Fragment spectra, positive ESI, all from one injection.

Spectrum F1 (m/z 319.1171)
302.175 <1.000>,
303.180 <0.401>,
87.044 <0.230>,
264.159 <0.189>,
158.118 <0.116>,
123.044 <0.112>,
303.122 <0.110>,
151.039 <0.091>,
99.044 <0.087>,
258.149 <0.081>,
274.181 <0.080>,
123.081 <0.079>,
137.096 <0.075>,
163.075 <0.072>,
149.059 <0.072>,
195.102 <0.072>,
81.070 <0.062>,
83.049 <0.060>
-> Best ion formula, uncertain: C17H19O6+. Some main peaks are unassigned, so the spectrum may be mixed. Retention time: 140 s.

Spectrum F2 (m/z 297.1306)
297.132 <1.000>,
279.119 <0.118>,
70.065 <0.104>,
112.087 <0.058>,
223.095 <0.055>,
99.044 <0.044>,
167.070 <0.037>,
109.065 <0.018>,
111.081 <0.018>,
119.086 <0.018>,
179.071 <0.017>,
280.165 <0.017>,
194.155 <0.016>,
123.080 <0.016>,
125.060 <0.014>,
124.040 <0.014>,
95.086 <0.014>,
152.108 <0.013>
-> Precursor loses H2O to 279.119. Ranked ion formulas (unconfirmed): C11H17N6O4+ (89% of fragment height). Top candidate: [M+H]+ of C11H16N6O4. Under C11H17N6O4+: assigned ions: 279.119 C11H15N6O3+, 125.060 C7H9O2+, 124.040 C6H6NO2+, 112.087 C5H10N3+, 111.081 C7H11O+, 109.065 C7H9O+, 99.044 C5H7O2+, 95.086 C7H11+, 70.065 C4H8N+. Retention time: 141 s.

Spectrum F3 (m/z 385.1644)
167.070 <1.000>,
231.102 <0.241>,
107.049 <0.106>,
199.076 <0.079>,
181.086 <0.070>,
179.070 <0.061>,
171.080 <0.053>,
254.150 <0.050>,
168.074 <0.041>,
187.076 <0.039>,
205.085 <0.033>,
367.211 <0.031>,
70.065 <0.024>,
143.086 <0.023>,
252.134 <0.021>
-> C22H25O6+; most likely C22H24O6 as [M+H]+. No structure assigned. Retention time: 141 s.
Peak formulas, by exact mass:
- 107.049: C7H7O+
- 167.070: C9H11O3+
- 171.080: C12H11O+
- 179.070: C10H11O3+
- 181.086: C10H13O3+
- 199.076: C13H11O2+
- 231.102: C14H15O3+

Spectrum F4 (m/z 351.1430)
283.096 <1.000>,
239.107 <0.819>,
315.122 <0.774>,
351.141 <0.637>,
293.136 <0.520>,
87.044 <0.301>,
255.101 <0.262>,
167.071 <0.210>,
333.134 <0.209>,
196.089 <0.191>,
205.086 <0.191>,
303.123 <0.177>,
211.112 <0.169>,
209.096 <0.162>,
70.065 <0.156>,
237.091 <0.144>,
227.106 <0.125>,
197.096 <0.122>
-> Probably not a sample metabolite as such: calcium adduct ion, CaC12H27N2O7+. Retention time: 142 s.

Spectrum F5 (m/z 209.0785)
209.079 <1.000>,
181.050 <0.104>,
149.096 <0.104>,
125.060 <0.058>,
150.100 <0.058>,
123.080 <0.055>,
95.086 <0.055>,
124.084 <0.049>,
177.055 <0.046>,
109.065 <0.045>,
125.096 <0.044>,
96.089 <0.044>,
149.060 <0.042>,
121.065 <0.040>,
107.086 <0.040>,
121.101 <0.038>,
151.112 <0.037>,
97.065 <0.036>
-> By mass alone: 125.096 C8H13O+, 125.060 C7H9O2+, 123.080 C8H11O+, 109.065 C7H9O+, 107.086 C8H11+, 97.065 C6H9O+, 95.086 C7H11+. Retention time: 142 s.

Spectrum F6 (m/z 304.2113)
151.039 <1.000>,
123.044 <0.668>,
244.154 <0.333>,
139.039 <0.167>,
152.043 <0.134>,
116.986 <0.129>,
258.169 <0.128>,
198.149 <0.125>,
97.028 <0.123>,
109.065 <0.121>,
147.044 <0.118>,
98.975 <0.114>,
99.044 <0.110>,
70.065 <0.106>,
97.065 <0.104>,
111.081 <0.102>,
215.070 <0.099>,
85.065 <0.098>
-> Precursor loses C2H6O to 258.169. By mass alone: 111.081 C7H11O+, 99.044 C5H7O2+, 97.065 C6H9O+, 97.028 C5H5O2+, 85.065 C5H9O+, 70.065 C4H8N+. Retention time: 142 s.

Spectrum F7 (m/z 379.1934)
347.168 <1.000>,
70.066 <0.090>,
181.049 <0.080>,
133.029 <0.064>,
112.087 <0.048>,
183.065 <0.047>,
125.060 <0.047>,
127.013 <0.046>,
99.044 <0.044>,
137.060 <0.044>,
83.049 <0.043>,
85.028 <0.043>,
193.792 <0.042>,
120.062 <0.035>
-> Precursor loses CH4O to 347.168. By mass alone: 70.066 C4H8N+. Retention time: 143 s.

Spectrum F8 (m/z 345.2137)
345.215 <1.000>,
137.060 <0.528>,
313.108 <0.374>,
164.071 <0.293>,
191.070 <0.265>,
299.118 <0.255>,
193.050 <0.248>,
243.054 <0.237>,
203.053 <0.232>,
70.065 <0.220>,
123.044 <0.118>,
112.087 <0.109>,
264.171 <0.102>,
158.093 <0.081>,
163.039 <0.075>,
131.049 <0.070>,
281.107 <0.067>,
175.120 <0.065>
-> C15H29N4O5+; most likely C15H28N4O5 as [M+H]+. No structure assigned. This scan alone may not settle the call. Retention time: 144 s.
Structure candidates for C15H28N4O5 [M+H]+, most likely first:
- N=C(N)NCCCC(NC(=O)CCCCCCCC(=O)O)C(=O)O (in silico): 0.13
- none of these: 0.87
Peak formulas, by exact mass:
- 70.065: C4H8N+
- 112.087: C5H10N3+
- 123.044: C7H7O2+
- 131.049: C9H7O+
- 137.060: C8H9O2+
- 158.093: C6H12N3O2+
- 163.039: C9H7O3+
- 164.071: C9H10NO2+
- 175.120: C6H15N4O2+
- 203.053: C6H9N3O5+•
- 264.171: C14H22N3O2+ loss of CH7NO3
- 345.215: precursor

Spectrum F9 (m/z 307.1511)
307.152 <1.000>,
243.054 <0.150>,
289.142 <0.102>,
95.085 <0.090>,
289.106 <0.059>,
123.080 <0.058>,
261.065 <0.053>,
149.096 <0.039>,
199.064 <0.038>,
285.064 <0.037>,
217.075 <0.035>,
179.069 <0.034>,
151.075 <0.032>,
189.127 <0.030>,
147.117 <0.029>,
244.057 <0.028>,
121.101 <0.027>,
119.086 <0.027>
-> Precursor loses H2O to 289.142. By mass alone: 149.096 C10H13O+, 147.117 C11H15+, 123.080 C8H11O+, 121.101 C9H13+, 119.086 C9H11+, 95.085 C7H11+. Retention time: 144 s.

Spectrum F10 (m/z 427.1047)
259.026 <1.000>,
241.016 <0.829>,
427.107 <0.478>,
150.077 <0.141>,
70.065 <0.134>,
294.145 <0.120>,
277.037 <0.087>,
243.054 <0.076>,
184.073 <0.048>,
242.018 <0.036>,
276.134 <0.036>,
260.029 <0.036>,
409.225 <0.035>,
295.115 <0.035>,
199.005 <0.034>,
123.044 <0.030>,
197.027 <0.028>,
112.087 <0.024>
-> By mass alone: 150.077 C6H8N5+, 70.065 C4H8N+. Retention time: 144 s.

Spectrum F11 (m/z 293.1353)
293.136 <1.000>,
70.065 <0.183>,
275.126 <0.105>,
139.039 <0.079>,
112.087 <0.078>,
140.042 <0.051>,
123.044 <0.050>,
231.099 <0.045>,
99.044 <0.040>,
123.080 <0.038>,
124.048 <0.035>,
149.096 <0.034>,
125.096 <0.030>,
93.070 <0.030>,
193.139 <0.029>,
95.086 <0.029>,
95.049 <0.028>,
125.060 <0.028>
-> Precursor loses H2O to 275.126. Ranked ion formulas (unconfirmed): C12H17N6O3+ (82% of fragment height). Top candidate: [M+H]+ of C12H16N6O3. Under C12H17N6O3+: fragment formulas: 275.126 C12H15N6O2+, 231.099 C10H11N6O+, 139.039 C7H7O3+, 125.096 C8H13O+, 125.060 C7H9O2+, 123.080 C8H11O+, 123.044 C7H7O2+, 112.087 C5H10N3+, 99.044 C5H7O2+, 95.086 C7H11+, 95.049 C6H7O+, 93.070 C7H9+, 70.065 C4H8N+. Retention time: 145 s.

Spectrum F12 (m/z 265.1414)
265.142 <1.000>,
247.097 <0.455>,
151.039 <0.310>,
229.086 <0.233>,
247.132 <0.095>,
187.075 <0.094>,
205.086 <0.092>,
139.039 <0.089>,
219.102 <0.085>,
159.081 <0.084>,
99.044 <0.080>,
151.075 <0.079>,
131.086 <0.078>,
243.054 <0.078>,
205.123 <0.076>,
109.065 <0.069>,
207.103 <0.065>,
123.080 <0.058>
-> Best ion formula, uncertain: C13H22NaO4+. Another ion of the same compound would help confirm this. Retention time: 145 s.

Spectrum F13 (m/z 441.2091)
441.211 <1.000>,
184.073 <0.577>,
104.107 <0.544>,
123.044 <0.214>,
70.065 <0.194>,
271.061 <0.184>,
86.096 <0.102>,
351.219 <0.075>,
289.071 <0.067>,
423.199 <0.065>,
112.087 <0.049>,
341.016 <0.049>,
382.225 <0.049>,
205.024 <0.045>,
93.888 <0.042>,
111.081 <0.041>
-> Precursor loses H2O to 423.199. By mass alone: 123.044 C7H7O2+, 112.087 C5H10N3+, 111.081 C7H11O+, 104.107 C5H14NO+, 86.096 C5H12N+, 70.065 C4H8N+. Ranked ion formulas (unconfirmed): C18H29N6O7+ (82% of fragment height). Retention time: 147 s.

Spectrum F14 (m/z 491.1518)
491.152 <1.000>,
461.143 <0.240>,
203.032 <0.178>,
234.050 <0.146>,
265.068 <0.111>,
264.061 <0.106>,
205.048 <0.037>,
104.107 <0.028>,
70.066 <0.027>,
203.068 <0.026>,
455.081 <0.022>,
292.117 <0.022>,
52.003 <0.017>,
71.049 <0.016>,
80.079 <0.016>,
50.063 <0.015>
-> Precursor loses CH2O to 461.143. By mass alone: 104.107 C5H14NO+, 71.049 C4H7O+, 70.066 C4H8N+. Retention time: 147 s.

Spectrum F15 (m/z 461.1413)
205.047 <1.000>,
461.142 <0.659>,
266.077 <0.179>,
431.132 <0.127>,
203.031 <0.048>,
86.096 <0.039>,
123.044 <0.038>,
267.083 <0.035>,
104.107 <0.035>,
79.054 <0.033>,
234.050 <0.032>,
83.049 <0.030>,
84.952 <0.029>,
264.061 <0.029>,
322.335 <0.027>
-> C21H26NaO10+; most likely C21H26O10 as [M+Na]+. No structure assigned. Retention time: 147 s.
Structure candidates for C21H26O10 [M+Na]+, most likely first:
- COc1cc(C(=O)C(CO)Oc2c(OC)cc(C(O)C(O)CO)cc2OC)ccc1O (in silico): 0.23
- none of these: 0.77
Peak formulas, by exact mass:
- 203.031: C9H8NaO4+
- 205.047: C9H10NaO4+
- 266.077: C11H15NaO6+•
- 431.132: C20H24NaO9+ loss of CH2O
- 461.142: precursor

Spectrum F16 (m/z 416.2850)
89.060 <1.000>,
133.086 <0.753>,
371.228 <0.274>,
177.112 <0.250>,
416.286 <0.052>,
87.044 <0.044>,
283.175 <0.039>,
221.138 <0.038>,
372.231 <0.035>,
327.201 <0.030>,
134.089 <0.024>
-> C18H42NO9+; most likely C18H38O9 as [M+NH4]+. No structure assigned. Class: Organooxygen compounds. Retention time: 148 s.
Structure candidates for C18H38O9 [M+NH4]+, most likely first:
- 3,6,9,12,15,18,21,24-octaoxahexacosan-1-ol, CCOCCOCCOCCOCCOCCOCCOCCOCCO: 0.41
- none of these: 0.59
Peak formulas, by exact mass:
- 87.044: C4H7O2+
- 89.060: C4H9O2+
- 133.086: C6H13O3+
- 177.112: C8H17O4+
- 371.228: C16H35O9+ loss of C2H7N
- 416.286: precursor

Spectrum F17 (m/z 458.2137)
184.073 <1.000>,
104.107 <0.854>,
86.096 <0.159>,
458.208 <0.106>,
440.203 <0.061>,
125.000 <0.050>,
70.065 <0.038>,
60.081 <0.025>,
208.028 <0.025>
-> A weak lead: LPC 10:1;O3, C18H36NO10P, [M+H]+. Retention time: 148 s.
Peak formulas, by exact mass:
- 86.096: C5H12N+
- 104.107: C5H14NO+
- 125.000: C2H6O4P+
- 184.073: C5H15NO4P+
- 440.203: C18H35NO9P+ loss of H2O

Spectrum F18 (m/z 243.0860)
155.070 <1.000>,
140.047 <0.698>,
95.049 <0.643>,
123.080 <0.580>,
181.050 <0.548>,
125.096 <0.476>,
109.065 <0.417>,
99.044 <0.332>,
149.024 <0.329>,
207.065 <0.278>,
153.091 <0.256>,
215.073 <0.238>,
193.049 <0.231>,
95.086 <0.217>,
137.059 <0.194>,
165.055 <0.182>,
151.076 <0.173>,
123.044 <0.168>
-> Tentatively 2,3-dihydroxy-1-(4-hydroxy-3,5-dimethoxyphenyl)propan-1-one, COc1cc(C(=O)C(O)CO)cc(OC)c1O (C11H14O6, [M+H]+). Retention time: 148 s.
Structure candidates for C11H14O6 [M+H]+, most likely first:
- 2,3-dihydroxy-1-(4-hydroxy-3,5-dimethoxyphenyl)propan-1-one, COc1cc(C(=O)C(O)CO)cc(OC)c1O: 0.57
- methyl 2-hydroxy-2-(4-hydroxy-3,5-dimethoxyphenyl)acetate, COC(=O)C(O)c1cc(OC)c(O)c(OC)c1: 0.03
- none of these: 0.40
Peak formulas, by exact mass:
- 95.049: C6H7O+
- 95.086: C7H11+
- 99.044: C5H7O2+
- 109.065: C7H9O+
- 123.044: C7H7O2+
- 123.080: C8H11O+
- 125.096: C8H13O+
- 137.059: C8H9O2+
- 140.047: C7H8O3+•
- 149.024: C8H5O3+ loss of C3H10O3
- 151.076: C9H11O2+ loss of C2H4O4
- 153.091: C9H13O2+ loss of C2H2O4
- 155.070: C8H11O3+ loss of C3H4O3
- 165.055: C9H9O3+ loss of C2H6O3
- 181.050: C9H9O4+ loss of C2H6O2
- 193.049: C10H9O4+ loss of CH6O2
- 207.065: C11H11O4+ loss of 2 H2O

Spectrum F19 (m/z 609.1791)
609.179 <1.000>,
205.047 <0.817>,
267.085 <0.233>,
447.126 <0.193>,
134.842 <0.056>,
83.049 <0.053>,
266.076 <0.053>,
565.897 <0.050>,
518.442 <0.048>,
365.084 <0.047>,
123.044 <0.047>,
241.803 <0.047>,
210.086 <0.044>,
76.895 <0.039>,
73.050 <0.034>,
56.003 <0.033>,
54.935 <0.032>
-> C26H34NaO15+; most likely C26H34O15 as [M+Na]+. No structure assigned. Class: Tannins. This scan alone may not settle the call. Retention time: 150 s.
Structure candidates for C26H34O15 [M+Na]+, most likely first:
- COc1cc(C(=O)OCC2OC(OC(CO)C(O)c3cc(OC)c(O)c(OC)c3)C(O)C(O)C2O)cc(OC)c1O: 0.28
- COc1cc(C(=O)OCC2OC(Oc3c(OC)cc(C(O)C(O)CO)cc3OC)C(O)C(O)C2O)cc(OC)c1O (in silico): 0.10
- none of these: 0.62
Peak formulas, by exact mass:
- 83.049: C5H7O+
- 123.044: C7H7O2+
- 205.047: C9H10NaO4+
- 267.085: C11H16NaO6+
- 365.084: C15H18NaO9+
- 447.126: C20H24NaO10+
- 609.179: precursor

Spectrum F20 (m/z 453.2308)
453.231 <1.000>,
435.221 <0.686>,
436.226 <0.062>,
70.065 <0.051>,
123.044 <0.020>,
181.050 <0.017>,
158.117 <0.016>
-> C19H34N4NaO7+; most likely C19H34N4O7 as [M+Na]+. No structure assigned. Another ion of the same compound would help confirm this. Retention time: 150 s.
Peak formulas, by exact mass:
- 70.065: C4H8N+
- 435.221: C19H32N4NaO6+ loss of H2O
- 453.231: precursor

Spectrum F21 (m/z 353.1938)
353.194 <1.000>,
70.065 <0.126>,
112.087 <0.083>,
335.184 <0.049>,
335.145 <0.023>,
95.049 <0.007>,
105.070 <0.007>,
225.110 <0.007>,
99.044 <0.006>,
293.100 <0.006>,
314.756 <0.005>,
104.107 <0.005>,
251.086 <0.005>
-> Precursor loses H2O to 335.184. By mass alone: 112.087 C5H10N3+, 105.070 C8H9+, 99.044 C5H7O2+, 95.049 C6H7O+, 70.065 C4H8N+. Ranked ion formulas (unconfirmed): C15H25N6O4+ (77% of fragment height). Retention time: 150 s.

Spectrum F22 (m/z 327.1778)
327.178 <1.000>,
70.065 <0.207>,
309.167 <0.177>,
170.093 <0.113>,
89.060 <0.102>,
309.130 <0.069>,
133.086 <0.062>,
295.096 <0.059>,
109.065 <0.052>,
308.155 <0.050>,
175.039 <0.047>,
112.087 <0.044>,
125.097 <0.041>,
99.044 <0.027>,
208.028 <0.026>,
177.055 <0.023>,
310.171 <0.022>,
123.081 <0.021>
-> Precursor loses H2O to 309.167. Ranked ion formulas (unconfirmed): C13H23N6O4+ (77% of fragment height). Top candidate: [M+H]+ of C13H22N6O4. Under C13H23N6O4+: main product ions: 309.167 C13H21N6O3+, 170.093 C7H12N3O2+, 133.086 C6H13O3+, 125.097 C8H13O+, 123.081 C8H11O+, 112.087 C5H10N3+, 109.065 C7H9O+, 99.044 C5H7O2+, 89.060 C4H9O2+, 70.065 C4H8N+. Retention time: 151 s.

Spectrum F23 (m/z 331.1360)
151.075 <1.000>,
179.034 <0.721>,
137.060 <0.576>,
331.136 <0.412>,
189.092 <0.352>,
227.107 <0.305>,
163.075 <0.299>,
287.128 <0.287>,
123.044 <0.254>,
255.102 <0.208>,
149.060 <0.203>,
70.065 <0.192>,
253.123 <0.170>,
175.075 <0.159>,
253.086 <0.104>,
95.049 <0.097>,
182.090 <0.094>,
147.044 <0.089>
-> By mass alone: 123.044 C7H7O2+, 95.049 C6H7O+, 70.065 C4H8N+. Retention time: 151 s.

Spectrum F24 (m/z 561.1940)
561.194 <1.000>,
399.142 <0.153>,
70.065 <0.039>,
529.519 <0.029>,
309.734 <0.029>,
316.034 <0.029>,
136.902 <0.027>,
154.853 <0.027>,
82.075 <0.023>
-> Precursor loses C6H10O5 to 399.142. By mass alone: 70.065 C4H8N+. Retention time: 151 s.

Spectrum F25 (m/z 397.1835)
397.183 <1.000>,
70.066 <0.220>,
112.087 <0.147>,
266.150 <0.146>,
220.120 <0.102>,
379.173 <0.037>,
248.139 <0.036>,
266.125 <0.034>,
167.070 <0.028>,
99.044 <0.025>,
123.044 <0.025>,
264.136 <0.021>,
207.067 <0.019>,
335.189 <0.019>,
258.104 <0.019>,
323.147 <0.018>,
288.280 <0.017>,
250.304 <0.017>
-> Precursor loses H2O to 379.173. By mass alone: 123.044 C7H7O2+, 112.087 C5H10N3+, 70.066 C4H8N+. Ranked ion formulas (unconfirmed): C16H25N6O6+ (86% of fragment height). Retention time: 152 s.

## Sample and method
Mass spectrometer: Q Exactive
Study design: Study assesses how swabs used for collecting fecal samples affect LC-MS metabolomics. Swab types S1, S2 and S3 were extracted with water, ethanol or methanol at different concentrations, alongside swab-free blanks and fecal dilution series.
Run type: blank
Method: C18 RP-UHPLC Q Exactive positive
Dataset: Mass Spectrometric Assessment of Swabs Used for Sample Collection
